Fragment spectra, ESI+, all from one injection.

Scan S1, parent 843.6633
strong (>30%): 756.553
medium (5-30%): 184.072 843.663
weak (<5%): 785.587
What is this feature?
C47H92N2O8P+; most likely C47H88NO8P as [M+NH4]+. No structure assigned. Observed at 5.8 min.
Peak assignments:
  184.072: C5H15NO4P+
  756.553: C42H79NO8P+ loss of C5H13N
  785.587: C43H82N2O8P+ loss of C4H10
  843.663: precursor

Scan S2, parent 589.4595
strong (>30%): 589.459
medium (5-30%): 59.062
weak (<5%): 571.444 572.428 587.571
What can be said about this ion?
Ion formula probably C35H61N2O5+. Observed at 5.8 min.

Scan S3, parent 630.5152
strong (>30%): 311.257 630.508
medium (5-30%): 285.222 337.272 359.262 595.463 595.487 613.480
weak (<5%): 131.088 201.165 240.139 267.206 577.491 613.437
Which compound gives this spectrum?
Ion formula probably C39H68NO5+. A better scan would help confirm this. Observed at 6.7 min.
Peak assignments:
  201.165: C15H21+
  240.139: C16H18NO+
  285.222: C20H29O+
  311.257: C19H35O3+
  337.272: C21H37O3+
  613.480: C39H65O5+ loss of NH3
  630.508: precursor

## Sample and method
Organism or sample type: Rattus norvegicus
Study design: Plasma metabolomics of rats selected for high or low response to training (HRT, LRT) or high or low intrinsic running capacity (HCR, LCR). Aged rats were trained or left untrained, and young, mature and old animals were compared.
Sample metadata: material: plasma; method: RP LC-QTOF
Dataset: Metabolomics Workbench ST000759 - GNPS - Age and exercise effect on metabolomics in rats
Keywords: Metabolomics Workbench, ST000759, MS analysis
Repository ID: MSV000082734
